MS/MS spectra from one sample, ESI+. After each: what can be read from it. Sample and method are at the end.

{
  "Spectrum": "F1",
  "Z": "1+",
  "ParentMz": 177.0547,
  "msms": [[87.044, 12], [128.951, 12], [146.962, 7], [149.024, 100, "C8H5O3+ loss of C2H4"]]
}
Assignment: Tentatively Monoethyl phthalate, CCOC(=O)c1ccccc1C(=O)O (C10H10O4, [M+H-H2O]+). RT 13.6 min.
Chance of each structure for C10H10O4 [M+H-H2O]+: Monoethyl phthalate, CCOC(=O)c1ccccc1C(=O)O (0.56) | not listed (0.44)

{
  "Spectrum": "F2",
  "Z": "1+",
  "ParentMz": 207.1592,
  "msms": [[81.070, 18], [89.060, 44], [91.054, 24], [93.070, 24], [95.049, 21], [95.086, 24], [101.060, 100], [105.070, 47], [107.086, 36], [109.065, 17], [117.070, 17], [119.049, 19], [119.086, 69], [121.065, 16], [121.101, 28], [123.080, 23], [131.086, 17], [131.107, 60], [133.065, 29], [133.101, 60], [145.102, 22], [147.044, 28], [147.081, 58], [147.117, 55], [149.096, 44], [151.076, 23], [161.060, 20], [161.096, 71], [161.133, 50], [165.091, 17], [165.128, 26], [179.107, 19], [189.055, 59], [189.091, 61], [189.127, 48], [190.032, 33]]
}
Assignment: C10H23O4+; most likely C10H22O4 as [M+H]+. No structure assigned. RT 13.6 min.

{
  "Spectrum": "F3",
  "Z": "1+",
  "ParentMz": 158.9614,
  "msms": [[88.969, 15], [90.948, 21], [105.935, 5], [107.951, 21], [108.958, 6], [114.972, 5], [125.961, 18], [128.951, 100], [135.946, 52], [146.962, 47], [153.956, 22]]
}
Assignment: Reads as inorganic or metal-containing ion. RT 13.6 min.

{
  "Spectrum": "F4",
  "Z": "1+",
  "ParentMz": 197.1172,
  "msms": [[79.055, 6, "C6H7+"], [81.070, 14, "C6H9+"], [91.054, 15, "C7H7+"], [93.070, 16, "C7H9+"], [95.049, 11, "C6H7O+"], [95.086, 15, "C7H11+"], [105.070, 15, "C8H9+ loss of C3H8O3"], [107.086, 39, "C8H11+ loss of C3H6O3"], [109.065, 15, "C7H9O+ loss of C4H8O2"], [109.101, 22, "C8H13+ loss of C3H4O3"], [119.086, 15, "C9H11+ loss of C2H6O3"], [121.065, 7, "C8H9O+ loss of C3H8O2"], [121.101, 6, "C9H13+ loss of C2H4O3"], [123.045, 5, "C7H7O2+ loss of C4H10O"], [123.081, 19, "C8H11O+ loss of C3H6O2"], [123.117, 9, "C9H15+ loss of C2H2O3"], [133.101, 37, "C10H13+ loss of CH2O2 + H2O"], [135.117, 41, "C10H15+ loss of CH2O3"], [137.060, 30, "C8H9O2+ loss of C3H8O"], [137.096, 27, "C9H13O+ loss of C2H4O2"], [139.076, 6, "C8H11O2+ loss of C3H6O"], [141.054, 4, "C7H9O3+ loss of C4H8"], [151.076, 13, "C9H11O2+ loss of C2H6O"], [151.112, 19, "C10H15O+ loss of CH2O2"], [155.071, 5, "C8H11O3+ loss of C3H6"], [161.096, 31, "C11H13O+ loss of 2 H2O"], [165.091, 8, "C10H13O2+ loss of CH4O"], [179.071, 8], [179.107, 100, "C11H15O2+ loss of H2O"], [197.117, 97, "precursor"]]
}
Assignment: Tentatively Loliolide, CC1(C)CC(O)CC2(C)OC(=O)C=C12 (C11H16O3, [M+H]+). Likely class: Benzofurans. RT 13.7 min.
Chance of each structure for C11H16O3 [M+H]+: Loliolide, CC1(C)CC(O)CC2(C)OC(=O)C=C12 (0.53) | not listed (0.47)

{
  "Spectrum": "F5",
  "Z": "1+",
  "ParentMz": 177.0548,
  "msms": [[87.044, 15], [128.951, 11], [135.946, 4], [146.962, 7], [149.024, 100, "C8H5O3+ loss of C2H4"]]
}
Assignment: Tentatively Monoethyl phthalate, CCOC(=O)c1ccccc1C(=O)O (C10H10O4, [M+H-H2O]+). RT 13.7 min.
Chance of each structure for C10H10O4 [M+H-H2O]+: Monoethyl phthalate, CCOC(=O)c1ccccc1C(=O)O (0.56) | not listed (0.44)

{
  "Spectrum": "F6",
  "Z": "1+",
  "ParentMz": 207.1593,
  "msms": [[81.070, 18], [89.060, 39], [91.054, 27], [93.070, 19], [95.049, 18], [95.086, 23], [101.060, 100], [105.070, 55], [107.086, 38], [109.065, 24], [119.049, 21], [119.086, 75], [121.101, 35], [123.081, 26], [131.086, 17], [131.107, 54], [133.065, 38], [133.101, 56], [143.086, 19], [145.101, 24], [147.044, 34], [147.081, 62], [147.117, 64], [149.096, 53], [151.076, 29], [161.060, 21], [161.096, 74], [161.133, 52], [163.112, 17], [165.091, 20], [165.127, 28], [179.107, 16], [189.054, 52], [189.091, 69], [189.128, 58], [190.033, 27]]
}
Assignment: C10H23O4+; most likely C10H22O4 as [M+H]+. No structure assigned. RT 13.7 min.

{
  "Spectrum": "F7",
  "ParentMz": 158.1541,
  "msms": [[78.997, 2], [95.086, 2, "C7H11+ loss of C2H9NO"], [97.008, 5], [98.060, 3], [102.092, 33, "C5H12NO+ loss of C4H8"], [106.992, 9], [111.968, 2], [112.076, 3], [125.003, 12], [158.154, 100, "precursor"]]
}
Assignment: C9H20NO+; most likely C9H19NO as [M+H]+. No structure assigned. RT 13.8 min.

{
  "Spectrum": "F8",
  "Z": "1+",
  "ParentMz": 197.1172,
  "msms": [[79.055, 6, "C6H7+"], [81.070, 13, "C6H9+"], [83.049, 5, "C5H7O+"], [91.054, 15, "C7H7+"], [93.070, 15, "C7H9+"], [95.049, 13, "C6H7O+"], [95.086, 14, "C7H11+"], [97.065, 5, "C6H9O+"], [105.070, 14, "C8H9+ loss of C3H8O3"], [107.086, 35, "C8H11+ loss of C3H6O3"], [109.065, 16, "C7H9O+ loss of C4H8O2"], [109.101, 19, "C8H13+ loss of C3H4O3"], [113.060, 5, "C6H9O2+ loss of C5H8O"], [119.086, 14, "C9H11+ loss of C2H6O3"], [121.065, 6, "C8H9O+ loss of C3H8O2"], [121.101, 6, "C9H13+ loss of C2H4O3"], [123.044, 6, "C7H7O2+ loss of C4H10O"], [123.081, 17, "C8H11O+ loss of C3H6O2"], [123.117, 8, "C9H15+ loss of C2H2O3"], [133.101, 38, "C10H13+ loss of CH2O2 + H2O"], [135.117, 40, "C10H15+ loss of CH2O3"], [137.060, 29, "C8H9O2+ loss of C3H8O"], [137.096, 27, "C9H13O+ loss of C2H4O2"], [139.076, 5, "C8H11O2+ loss of C3H6O"], [141.055, 4, "C7H9O3+ loss of C4H8"], [151.076, 13, "C9H11O2+ loss of C2H6O"], [151.112, 15, "C10H15O+ loss of CH2O2"], [155.071, 5, "C8H11O3+ loss of C3H6"], [161.096, 29, "C11H13O+ loss of 2 H2O"], [165.091, 8, "C10H13O2+ loss of CH4O"], [179.072, 6], [179.107, 100, "C11H15O2+ loss of H2O"], [197.117, 90, "precursor"]]
}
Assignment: Tentatively Loliolide, CC1(C)CC(O)CC2(C)OC(=O)C=C12 (C11H16O3, [M+H]+). Likely class: Benzofurans. RT 13.8 min.
Chance of each structure for C11H16O3 [M+H]+: Loliolide, CC1(C)CC(O)CC2(C)OC(=O)C=C12 (0.53) | not listed (0.47)

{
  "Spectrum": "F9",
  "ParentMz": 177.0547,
  "msms": [[87.044, 16], [128.951, 12], [135.946, 5], [146.962, 8], [149.024, 100, "C8H5O3+ loss of C2H4"]]
}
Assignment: Tentatively Monoethyl phthalate, CCOC(=O)c1ccccc1C(=O)O (C10H10O4, [M+H-H2O]+). RT 13.8 min.
Chance of each structure for C10H10O4 [M+H-H2O]+: Monoethyl phthalate, CCOC(=O)c1ccccc1C(=O)O (0.56) | not listed (0.44)

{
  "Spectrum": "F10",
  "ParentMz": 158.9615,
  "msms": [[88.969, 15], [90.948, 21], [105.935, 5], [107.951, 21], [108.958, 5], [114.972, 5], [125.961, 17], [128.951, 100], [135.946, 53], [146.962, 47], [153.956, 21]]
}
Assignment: Reads as inorganic or metal-containing ion. RT 13.8 min.

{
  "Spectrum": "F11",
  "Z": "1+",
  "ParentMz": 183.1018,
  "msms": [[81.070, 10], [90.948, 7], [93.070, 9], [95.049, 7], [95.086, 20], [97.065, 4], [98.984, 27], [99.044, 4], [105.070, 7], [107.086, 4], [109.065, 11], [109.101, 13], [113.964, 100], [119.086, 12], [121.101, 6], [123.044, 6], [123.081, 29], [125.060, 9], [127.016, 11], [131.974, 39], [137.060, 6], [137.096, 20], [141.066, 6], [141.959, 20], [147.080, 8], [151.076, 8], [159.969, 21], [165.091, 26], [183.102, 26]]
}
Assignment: C10H15O3+; most likely C10H14O3 as [M+H]+. No structure assigned. Much of the strong signal is not assigned to this ion. RT 13.8 min.

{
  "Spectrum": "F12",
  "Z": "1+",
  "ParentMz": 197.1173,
  "msms": [[79.054, 6, "C6H7+"], [81.070, 11, "C6H9+"], [83.049, 4, "C5H7O+"], [91.054, 16, "C7H7+"], [93.070, 18, "C7H9+"], [95.049, 15, "C6H7O+"], [95.086, 15, "C7H11+"], [97.065, 5, "C6H9O+"], [105.070, 14, "C8H9+ loss of C3H8O3"], [107.086, 38, "C8H11+ loss of C3H6O3"], [109.065, 14, "C7H9O+ loss of C4H8O2"], [109.101, 19, "C8H13+ loss of C3H4O3"], [113.060, 5, "C6H9O2+ loss of C5H8O"], [119.086, 18, "C9H11+ loss of C2H6O3"], [121.065, 7, "C8H9O+ loss of C3H8O2"], [121.102, 6, "C9H13+ loss of C2H4O3"], [123.044, 6, "C7H7O2+ loss of C4H10O"], [123.081, 17, "C8H11O+ loss of C3H6O2"], [123.117, 8, "C9H15+ loss of C2H2O3"], [125.060, 4, "C7H9O2+ loss of C4H8O"], [133.101, 40, "C10H13+ loss of CH2O2 + H2O"], [135.117, 43, "C10H15+ loss of CH2O3"], [137.060, 30, "C8H9O2+ loss of C3H8O"], [137.096, 27, "C9H13O+ loss of C2H4O2"], [139.076, 7, "C8H11O2+ loss of C3H6O"], [141.055, 4, "C7H9O3+ loss of C4H8"], [151.076, 16, "C9H11O2+ loss of C2H6O"], [151.112, 18, "C10H15O+ loss of CH2O2"], [155.070, 7, "C8H11O3+ loss of C3H6"], [161.096, 31, "C11H13O+ loss of 2 H2O"], [165.091, 7, "C10H13O2+ loss of CH4O"], [179.071, 7], [179.107, 100, "C11H15O2+ loss of H2O"], [197.117, 88, "precursor"]]
}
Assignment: Tentatively Loliolide, CC1(C)CC(O)CC2(C)OC(=O)C=C12 (C11H16O3, [M+H]+). Likely class: Benzofurans. RT 13.9 min.
Chance of each structure for C11H16O3 [M+H]+: Loliolide, CC1(C)CC(O)CC2(C)OC(=O)C=C12 (0.53) | not listed (0.47)

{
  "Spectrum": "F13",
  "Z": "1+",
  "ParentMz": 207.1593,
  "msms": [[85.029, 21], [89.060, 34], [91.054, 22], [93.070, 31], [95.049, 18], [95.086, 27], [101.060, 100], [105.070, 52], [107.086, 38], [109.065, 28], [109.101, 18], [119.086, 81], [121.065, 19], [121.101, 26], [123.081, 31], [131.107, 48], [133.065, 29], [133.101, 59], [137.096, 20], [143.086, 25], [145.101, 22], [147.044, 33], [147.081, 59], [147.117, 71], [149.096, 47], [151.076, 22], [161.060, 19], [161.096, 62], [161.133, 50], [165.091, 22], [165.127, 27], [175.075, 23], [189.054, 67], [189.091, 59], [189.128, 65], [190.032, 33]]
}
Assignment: Ion formula C10H23O4+; adduct and structure open. This scan alone may not settle the call. RT 13.9 min.

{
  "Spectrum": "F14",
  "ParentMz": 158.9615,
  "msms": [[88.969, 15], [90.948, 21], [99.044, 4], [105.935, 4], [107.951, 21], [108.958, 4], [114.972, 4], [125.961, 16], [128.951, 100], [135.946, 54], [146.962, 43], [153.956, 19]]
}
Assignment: Reads as inorganic or metal-containing ion. RT 13.9 min.

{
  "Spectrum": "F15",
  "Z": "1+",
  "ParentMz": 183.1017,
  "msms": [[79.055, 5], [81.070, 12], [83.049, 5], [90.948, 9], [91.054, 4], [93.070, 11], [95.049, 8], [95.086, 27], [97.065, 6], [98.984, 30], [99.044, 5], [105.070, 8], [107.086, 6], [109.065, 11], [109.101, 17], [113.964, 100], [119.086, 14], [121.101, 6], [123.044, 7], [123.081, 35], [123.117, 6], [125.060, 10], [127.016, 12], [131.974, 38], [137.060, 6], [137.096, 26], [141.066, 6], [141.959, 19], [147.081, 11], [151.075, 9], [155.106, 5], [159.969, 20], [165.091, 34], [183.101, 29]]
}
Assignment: C10H15O3+; most likely C10H14O3 as [M+H]+. No structure assigned. RT 14.0 min.

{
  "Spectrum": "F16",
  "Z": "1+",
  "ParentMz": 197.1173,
  "msms": [[79.054, 6, "C6H7+"], [81.070, 13, "C6H9+"], [83.049, 5, "C5H7O+"], [91.054, 15, "C7H7+"], [93.070, 15, "C7H9+"], [95.049, 13, "C6H7O+"], [95.086, 14, "C7H11+"], [97.065, 4, "C6H9O+"], [105.070, 13, "C8H9+ loss of C3H8O3"], [107.086, 40, "C8H11+ loss of C3H6O3"], [109.065, 17, "C7H9O+ loss of C4H8O2"], [109.101, 20, "C8H13+ loss of C3H4O3"], [113.060, 5, "C6H9O2+ loss of C5H8O"], [119.049, 4, "C8H7O+ loss of C3H10O2"], [119.086, 14, "C9H11+ loss of C2H6O3"], [121.065, 6, "C8H9O+ loss of C3H8O2"], [121.101, 6, "C9H13+ loss of C2H4O3"], [123.044, 6, "C7H7O2+ loss of C4H10O"], [123.081, 17, "C8H11O+ loss of C3H6O2"], [123.117, 8, "C9H15+ loss of C2H2O3"], [127.075, 4, "C7H11O2+ loss of C4H6O"], [133.101, 35, "C10H13+ loss of CH2O2 + H2O"], [135.081, 4, "C9H11O+ loss of C2H6O2"], [135.117, 43, "C10H15+ loss of CH2O3"], [137.060, 30, "C8H9O2+ loss of C3H8O"], [137.096, 27, "C9H13O+ loss of C2H4O2"], [141.055, 5, "C7H9O3+ loss of C4H8"], [151.076, 13, "C9H11O2+ loss of C2H6O"], [151.112, 19, "C10H15O+ loss of CH2O2"], [155.071, 7, "C8H11O3+ loss of C3H6"], [161.096, 31, "C11H13O+ loss of 2 H2O"], [165.091, 8, "C10H13O2+ loss of CH4O"], [179.071, 7], [179.107, 100, "C11H15O2+ loss of H2O"], [197.117, 88, "precursor"]]
}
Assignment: Tentatively Loliolide, CC1(C)CC(O)CC2(C)OC(=O)C=C12 (C11H16O3, [M+H]+). Likely class: Benzofurans. RT 14.0 min.
Chance of each structure for C11H16O3 [M+H]+: Loliolide, CC1(C)CC(O)CC2(C)OC(=O)C=C12 (0.53) | not listed (0.47)

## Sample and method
Source given for the study: environmental samples
Mass spectrometer: Q Exactive
Study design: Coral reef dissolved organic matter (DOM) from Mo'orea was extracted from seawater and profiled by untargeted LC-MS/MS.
Material: seawater DOM (PPL extract)
Setting: coral reef, Mo'orea
Method: Q Exactive LC-MS/MS, PPL extract
Project: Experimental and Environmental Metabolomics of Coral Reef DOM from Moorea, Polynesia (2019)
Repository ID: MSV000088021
